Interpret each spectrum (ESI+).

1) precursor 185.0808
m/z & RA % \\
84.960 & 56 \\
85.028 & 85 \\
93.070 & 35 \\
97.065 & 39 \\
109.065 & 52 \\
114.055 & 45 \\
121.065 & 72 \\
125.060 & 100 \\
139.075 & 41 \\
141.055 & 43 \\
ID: Ion C9H13O4+, likely [M+H]+ of C9H12O4; structure open. Eluted at 0.6 min.
Peak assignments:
- 141.055 = C7H9O3+ loss of C2H4O
- 139.075 = C8H11O2+ loss of CH2O2
- 125.060 = C7H9O2+ loss of C2H4O2
- 121.065 = C8H9O+ loss of CH2O2 + H2O
- 109.065 = C7H9O+ loss of C2H4O3
- 97.065 = C6H9O+ loss of C3H4O3
- 93.070 = C7H9+ loss of C2H4O4
- 85.028 = C4H5O2+

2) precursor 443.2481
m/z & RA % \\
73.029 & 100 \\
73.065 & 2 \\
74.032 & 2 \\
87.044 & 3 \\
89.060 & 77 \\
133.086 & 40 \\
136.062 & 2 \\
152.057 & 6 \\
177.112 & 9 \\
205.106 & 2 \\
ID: Ion C19H39O11+, likely [M+H]+ of C19H38O11; structure open. Eluted at 0.7 min.
Candidates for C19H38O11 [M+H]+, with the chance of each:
- 17% O=COCCOCCOCCOCCOCCOCCOCCOCCOCCO (in silico)
- 5% O=C(O)CCOCCOCCOCCOCCOCCOCCOCCOCCO
- 78% other
Peak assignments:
- 177.112 = C8H17O4+
- 133.086 = C6H13O3+
- 89.060 = C4H9O2+
- 73.029 = C3H5O2+

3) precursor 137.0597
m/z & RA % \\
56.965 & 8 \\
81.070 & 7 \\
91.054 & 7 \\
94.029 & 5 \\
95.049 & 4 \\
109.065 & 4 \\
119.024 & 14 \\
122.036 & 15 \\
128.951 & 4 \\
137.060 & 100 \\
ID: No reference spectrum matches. Formula: undetermined. Losses from the precursor: CO to 109.065, C2H2O to 95.049, CH2O2 to 91.054. Low-mass fragments fit 109.065 C7H9O+, 95.049 C6H7O+, 94.029 C5H4NO+, 91.054 C7H7+, 81.070 C6H9+. Often a marker: 91.054 (benzyl or tropylium); isomers are possible. Eluted at 0.5 min.

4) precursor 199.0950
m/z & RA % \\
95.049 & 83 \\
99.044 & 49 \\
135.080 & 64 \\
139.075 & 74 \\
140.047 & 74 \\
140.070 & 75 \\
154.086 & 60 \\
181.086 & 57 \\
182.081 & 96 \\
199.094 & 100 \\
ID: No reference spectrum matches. Formula: undetermined. Losses from the precursor: H2O to 181.086. Low-mass fragments fit 154.086 C8H12NO2+, 135.080 C9H11O+, 99.044 C5H7O2+, 95.049 C6H7O+. Eluted at 0.6 min.

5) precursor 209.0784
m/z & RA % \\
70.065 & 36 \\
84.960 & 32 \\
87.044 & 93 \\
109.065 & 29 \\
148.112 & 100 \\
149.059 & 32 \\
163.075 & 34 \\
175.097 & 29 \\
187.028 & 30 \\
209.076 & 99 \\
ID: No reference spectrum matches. Formula: undetermined. Low-mass fragments fit 109.065 C7H9O+, 87.044 C4H7O2+, 70.065 C4H8N+. Often a marker: 70.065 (proline immonium); isomers are possible. Eluted at 0.9 min.

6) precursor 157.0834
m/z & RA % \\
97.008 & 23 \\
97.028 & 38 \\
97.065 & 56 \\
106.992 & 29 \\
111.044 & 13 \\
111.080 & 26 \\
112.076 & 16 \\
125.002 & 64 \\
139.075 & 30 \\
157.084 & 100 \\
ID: Ion formula probably C6H14NaO3+. A better scan would help confirm this. Eluted at 0.6 min.

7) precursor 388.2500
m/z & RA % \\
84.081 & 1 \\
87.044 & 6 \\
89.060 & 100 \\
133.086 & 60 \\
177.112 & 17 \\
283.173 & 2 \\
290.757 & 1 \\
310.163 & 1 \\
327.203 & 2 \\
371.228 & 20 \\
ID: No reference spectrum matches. Ranked ion formulas (unconfirmed): C20H38NO4S+ (74% of fragment height). Low-mass fragments fit 133.086 C6H13O3+, 89.060 C4H9O2+, 87.044 C4H7O2+. Often a marker: 133.086 (polyethylene glycol unit), 89.060 (polyethylene glycol unit); isomers are possible. Eluted at 0.7 min.

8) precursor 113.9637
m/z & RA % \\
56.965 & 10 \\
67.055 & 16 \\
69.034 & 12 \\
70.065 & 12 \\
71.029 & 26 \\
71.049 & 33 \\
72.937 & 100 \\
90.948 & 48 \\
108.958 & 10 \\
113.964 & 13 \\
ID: Likely iron adduct ion: FeC2H4NO+. Eluted at 0.5 min.

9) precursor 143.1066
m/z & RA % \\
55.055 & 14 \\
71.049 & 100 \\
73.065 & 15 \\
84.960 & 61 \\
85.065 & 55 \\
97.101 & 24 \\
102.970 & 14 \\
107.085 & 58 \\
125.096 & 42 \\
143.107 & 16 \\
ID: Ion C8H15O2+, likely [M+H]+ of C8H14O2; structure open. Eluted at 0.8 min.
Peak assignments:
- 143.107 = C8H15O2+ precursor
- 125.096 = C8H13O+ loss of H2O
- 107.085 = C8H11+ loss of 2 H2O
- 97.101 = C7H13+ loss of CH2O2
- 85.065 = C5H9O+ loss of C3H6O
- 73.065 = C4H9O+ loss of C4H6O
- 71.049 = C4H7O+ loss of C4H8O
- 55.055 = C4H7+ loss of C4H8O2

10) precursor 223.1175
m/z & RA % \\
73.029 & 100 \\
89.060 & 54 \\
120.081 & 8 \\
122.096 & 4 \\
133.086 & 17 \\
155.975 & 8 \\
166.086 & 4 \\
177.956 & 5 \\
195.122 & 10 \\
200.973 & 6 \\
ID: [M+H]+ of C9H18O6; a weak lead is 2-[2-[2-(2-hydroxyethoxy)ethoxy]ethoxy]ethyl formate, O=COCCOCCOCCOCCO or something close to it. Class: Carboxylic acids and derivatives. Eluted at 0.8 min.
Candidates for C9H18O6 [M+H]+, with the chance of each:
- 43% 2-[2-[2-(2-hydroxyethoxy)ethoxy]ethoxy]ethyl formate, O=COCCOCCOCCOCCO
- 57% other
Peak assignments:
- 195.122 = C8H19O5+ loss of CO
- 133.086 = C6H13O3+ loss of C3H6O3
- 89.060 = C4H9O2+
- 73.029 = C3H5O2+

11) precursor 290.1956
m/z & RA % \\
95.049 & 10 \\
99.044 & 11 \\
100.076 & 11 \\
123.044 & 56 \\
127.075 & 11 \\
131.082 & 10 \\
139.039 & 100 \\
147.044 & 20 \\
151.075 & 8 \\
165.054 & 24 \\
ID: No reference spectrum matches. Formula: undetermined. Low-mass fragments fit 100.076 C5H10NO+, 99.044 C5H7O2+. Eluted at 0.7 min.

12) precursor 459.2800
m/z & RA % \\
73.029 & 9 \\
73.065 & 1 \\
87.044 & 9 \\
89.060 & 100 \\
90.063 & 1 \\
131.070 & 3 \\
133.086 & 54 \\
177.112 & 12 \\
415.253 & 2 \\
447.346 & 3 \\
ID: [M+H]+ of C20H42O11; best candidate, uncertain: decaethylene glycol, OCCOCCOCCOCCOCCOCCOCCOCCOCCOCCO. Eluted at 0.5 min.
Candidates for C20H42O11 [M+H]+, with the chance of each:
- 67% decaethylene glycol, OCCOCCOCCOCCOCCOCCOCCOCCOCCOCCO
- 33% other
Peak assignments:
- 177.112 = C8H17O4+
- 133.086 = C6H13O3+
- 89.060 = C4H9O2+
- 87.044 = C4H7O2+
- 73.029 = C3H5O2+

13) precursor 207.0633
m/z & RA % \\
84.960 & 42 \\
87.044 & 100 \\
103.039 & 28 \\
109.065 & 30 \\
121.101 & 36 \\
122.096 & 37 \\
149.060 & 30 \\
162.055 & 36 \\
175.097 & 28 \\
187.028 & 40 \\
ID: Ion formula probably C9H12NaO4+. This ion alone may not settle the call. Eluted at 0.7 min.
Peak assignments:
- 149.060 = C9H9O2+ loss of H3NaO2
- 109.065 = C7H9O+ loss of C2H3NaO3
- 103.039 = C4H7O3+
- 87.044 = C4H7O2+

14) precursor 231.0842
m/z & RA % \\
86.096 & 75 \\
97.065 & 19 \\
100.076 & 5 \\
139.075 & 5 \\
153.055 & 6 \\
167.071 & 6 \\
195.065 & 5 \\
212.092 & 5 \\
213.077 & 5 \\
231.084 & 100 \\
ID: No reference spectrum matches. Formula: undetermined. Low-mass fragments fit 100.076 C5H10NO+. Eluted at 0.6 min.

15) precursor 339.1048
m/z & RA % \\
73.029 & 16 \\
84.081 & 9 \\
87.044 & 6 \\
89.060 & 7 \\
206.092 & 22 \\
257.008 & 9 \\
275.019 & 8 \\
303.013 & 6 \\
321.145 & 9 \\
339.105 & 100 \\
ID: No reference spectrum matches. Formula: undetermined. Low-mass fragments fit 89.060 C4H9O2+, 87.044 C4H7O2+, 84.081 C5H10N+, 73.029 C3H5O2+. Often a marker: 89.060 (polyethylene glycol unit), 84.081 (lysine or pipecolate immonium); isomers are possible. Eluted at 0.6 min.

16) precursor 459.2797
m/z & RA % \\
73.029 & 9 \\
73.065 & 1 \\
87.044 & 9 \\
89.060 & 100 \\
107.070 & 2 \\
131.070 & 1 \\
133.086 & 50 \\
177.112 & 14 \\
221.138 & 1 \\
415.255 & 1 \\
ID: [M+H]+ of C20H42O11; best candidate, uncertain: decaethylene glycol, OCCOCCOCCOCCOCCOCCOCCOCCOCCOCCO. Class: Organooxygen compounds. Eluted at 0.9 min.
Candidates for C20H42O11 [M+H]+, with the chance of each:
- 67% decaethylene glycol, OCCOCCOCCOCCOCCOCCOCCOCCOCCOCCO
- 33% other
Peak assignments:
- 177.112 = C8H17O4+
- 133.086 = C6H13O3+
- 89.060 = C4H9O2+
- 87.044 = C4H7O2+
- 73.029 = C3H5O2+

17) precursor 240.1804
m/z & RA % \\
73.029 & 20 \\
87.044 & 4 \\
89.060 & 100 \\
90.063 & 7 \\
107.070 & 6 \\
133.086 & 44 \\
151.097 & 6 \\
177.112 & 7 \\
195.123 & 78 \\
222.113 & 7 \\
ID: [M+NH4]+ of C10H22O5; best candidate, uncertain: 3,6,9,12-Tetraoxatetradecan-1-ol, CCOCCOCCOCCOCCO. Class: Organooxygen compounds. Eluted at 0.5 min.
Candidates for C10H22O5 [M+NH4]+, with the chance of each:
- 53% 3,6,9,12-Tetraoxatetradecan-1-ol, CCOCCOCCOCCOCCO
- 47% other
Peak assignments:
- 195.123 = C8H19O5+ loss of C2H7N
- 177.112 = C8H17O4+ loss of C2H9NO
- 151.097 = C6H15O4+ loss of C4H11NO
- 107.070 = C4H11O3+
- 89.060 = C4H9O2+
- 87.044 = C4H7O2+
- 73.029 = C3H5O2+

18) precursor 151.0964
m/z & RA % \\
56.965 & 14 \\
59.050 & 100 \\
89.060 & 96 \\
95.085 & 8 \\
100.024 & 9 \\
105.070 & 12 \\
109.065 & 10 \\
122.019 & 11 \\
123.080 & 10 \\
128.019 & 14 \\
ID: Ion C6H15O4+, likely [M+H]+ of C6H14O4; structure open. Eluted at 0.6 min.
Candidates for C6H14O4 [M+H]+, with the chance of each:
- 25% Triethylene glycol, OCCOCCOCCO
- 75% other
Peak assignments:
- 89.060 = C4H9O2+ loss of C2H6O2
- 59.050 = C3H7O+ loss of C3H8O3

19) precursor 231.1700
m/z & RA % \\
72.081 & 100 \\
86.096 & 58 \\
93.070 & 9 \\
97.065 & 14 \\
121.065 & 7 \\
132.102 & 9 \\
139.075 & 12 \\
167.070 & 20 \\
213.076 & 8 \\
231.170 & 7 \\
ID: [M+H]+ of C11H22N2O3; a weak lead is ValylIsoleucine, CCC(C)C(NC(=O)C(N)C(C)C)C(=O)O or something close to it. Eluted at 0.9 min.
Peak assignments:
- 231.170 = C11H23N2O3+ precursor
- 139.075 = C8H11O2+ loss of C3H12N2O
- 132.102 = C6H14NO2+ loss of C5H9NO
- 121.065 = C8H9O+
- 97.065 = C6H9O+
- 93.070 = C7H9+
- 86.096 = C5H12N+
- 72.081 = C4H10N+

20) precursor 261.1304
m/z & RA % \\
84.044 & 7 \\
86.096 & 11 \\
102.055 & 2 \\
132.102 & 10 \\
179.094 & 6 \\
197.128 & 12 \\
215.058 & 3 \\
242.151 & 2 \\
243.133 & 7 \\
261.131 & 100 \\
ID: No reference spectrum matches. Formula: undetermined. Low-mass fragments fit 132.102 C6H14NO2+, 102.055 C4H8NO2+, 86.096 C5H12N+, 84.044 C4H6NO+. Often a marker: 86.096 (leucine or isoleucine immonium), 84.044 (glutamate or glutamine fragment); isomers are possible. Eluted at 0.6 min.

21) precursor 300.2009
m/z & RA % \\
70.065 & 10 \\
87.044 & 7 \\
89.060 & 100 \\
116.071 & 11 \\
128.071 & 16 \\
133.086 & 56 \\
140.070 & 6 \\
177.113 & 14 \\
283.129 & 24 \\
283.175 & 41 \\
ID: [M+NH4]+ of C12H26O7, probably Hexaethylene glycol, OCCOCCOCCOCCOCCOCCO. Class: Organooxygen compounds. Eluted at 0.5 min.
Candidates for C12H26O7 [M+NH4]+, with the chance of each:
- 89% Hexaethylene glycol, OCCOCCOCCOCCOCCOCCO
- 11% other
Peak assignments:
- 283.175 = C12H27O7+ loss of NH3
- 133.086 = C6H13O3+
- 89.060 = C4H9O2+
- 87.044 = C4H7O2+

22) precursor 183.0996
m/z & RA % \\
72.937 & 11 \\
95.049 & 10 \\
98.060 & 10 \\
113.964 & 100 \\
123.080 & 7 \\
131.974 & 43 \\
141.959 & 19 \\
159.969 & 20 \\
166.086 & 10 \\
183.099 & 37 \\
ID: Reads as inorganic or metal-containing ion. A better scan would help confirm this. Eluted at 0.7 min.

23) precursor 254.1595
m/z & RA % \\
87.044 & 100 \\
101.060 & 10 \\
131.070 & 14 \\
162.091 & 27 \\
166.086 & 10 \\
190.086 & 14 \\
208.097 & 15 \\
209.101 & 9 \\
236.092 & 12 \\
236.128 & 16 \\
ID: Ion formula probably C10H24NO6+. Eluted at 0.5 min.
Peak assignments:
- 209.101 = C8H17O6+ loss of C2H7N
- 166.086 = C9H12NO2+ loss of CH12O4
- 131.070 = C6H11O3+
- 101.060 = C5H9O2+
- 87.044 = C4H7O2+

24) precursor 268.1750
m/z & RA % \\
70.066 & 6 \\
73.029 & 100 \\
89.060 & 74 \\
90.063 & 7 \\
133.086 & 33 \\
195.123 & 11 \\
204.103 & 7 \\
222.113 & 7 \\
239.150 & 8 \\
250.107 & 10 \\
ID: Ion C11H26NO6+, likely [M+NH4]+ of C11H22O6; structure open. Eluted at 0.7 min.
Candidates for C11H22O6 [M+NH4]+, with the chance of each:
- 7% 3-[2-[2-[2-(2-hydroxyethoxy)ethoxy]ethoxy]ethoxy]propanal, O=CCCOCCOCCOCCOCCO
- 5% OCCOCCOCCOCCC1OCCO1 (in silico)
- 88% other
Peak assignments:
- 195.123 = C8H19O5+ loss of C3H7NO
- 133.086 = C6H13O3+
- 89.060 = C4H9O2+
- 73.029 = C3H5O2+

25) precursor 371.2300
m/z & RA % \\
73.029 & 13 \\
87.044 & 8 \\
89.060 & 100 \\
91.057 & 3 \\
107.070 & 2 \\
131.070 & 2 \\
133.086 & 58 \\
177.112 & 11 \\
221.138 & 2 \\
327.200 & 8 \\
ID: [M+H]+ of C16H34O9; probably Octaethylene glycol, OCCOCCOCCOCCOCCOCCOCCOCCO or a near isomer. Eluted at 0.9 min.
Candidates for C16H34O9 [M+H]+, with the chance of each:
- 46% Octaethylene glycol, OCCOCCOCCOCCOCCOCCOCCOCCO
- 54% other
Peak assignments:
- 327.200 = C14H31O8+ loss of C2H4O
- 177.112 = C8H17O4+
- 133.086 = C6H13O3+
- 89.060 = C4H9O2+
- 87.044 = C4H7O2+
- 73.029 = C3H5O2+

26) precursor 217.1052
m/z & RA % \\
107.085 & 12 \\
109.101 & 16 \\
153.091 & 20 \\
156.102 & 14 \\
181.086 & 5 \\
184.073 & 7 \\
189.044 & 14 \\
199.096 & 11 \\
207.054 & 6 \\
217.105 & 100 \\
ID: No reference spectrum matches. Formula: undetermined. Low-mass fragments fit 109.101 C8H13+, 107.085 C8H11+. Eluted at 0.8 min.

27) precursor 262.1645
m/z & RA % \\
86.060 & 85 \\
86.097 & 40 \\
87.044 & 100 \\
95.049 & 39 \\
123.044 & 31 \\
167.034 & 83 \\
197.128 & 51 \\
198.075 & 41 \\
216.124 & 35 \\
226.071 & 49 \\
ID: Ion formula probably C12H24NO5+. A better scan would help confirm this. Eluted at 0.5 min.
Peak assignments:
- 216.124 = C10H18NO4+ loss of C2H6O
- 123.044 = C7H7O2+
- 95.049 = C6H7O+
- 87.044 = C4H7O2+
- 86.097 = C5H12N+
- 86.060 = C4H8NO+

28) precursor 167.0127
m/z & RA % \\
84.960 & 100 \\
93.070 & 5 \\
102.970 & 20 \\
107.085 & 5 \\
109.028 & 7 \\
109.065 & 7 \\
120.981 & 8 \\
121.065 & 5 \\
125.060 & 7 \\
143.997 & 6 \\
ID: Likely calcium adduct ion: CaC5H7N2O2+. Eluted at 0.6 min.

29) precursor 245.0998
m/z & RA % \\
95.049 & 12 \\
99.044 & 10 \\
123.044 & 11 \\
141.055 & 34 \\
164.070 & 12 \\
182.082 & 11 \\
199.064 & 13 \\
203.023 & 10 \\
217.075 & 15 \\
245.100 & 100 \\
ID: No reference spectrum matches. Formula: undetermined. Low-mass fragments fit 95.049 C6H7O+. Eluted at 0.7 min.

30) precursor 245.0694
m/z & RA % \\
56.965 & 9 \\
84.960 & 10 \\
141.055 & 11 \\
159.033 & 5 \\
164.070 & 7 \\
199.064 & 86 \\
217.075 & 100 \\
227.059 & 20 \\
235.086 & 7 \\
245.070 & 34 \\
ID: Reads as metal adduct ion. Eluted at 0.8 min.

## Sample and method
Source given for the study: environmental samples
Acquired on: Q Exactive
Preparation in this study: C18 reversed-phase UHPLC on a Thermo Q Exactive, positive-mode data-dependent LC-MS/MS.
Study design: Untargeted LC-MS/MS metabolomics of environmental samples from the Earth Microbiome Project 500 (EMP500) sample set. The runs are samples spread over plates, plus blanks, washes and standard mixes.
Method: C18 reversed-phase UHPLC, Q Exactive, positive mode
Title: EMP 500 Metabolomics
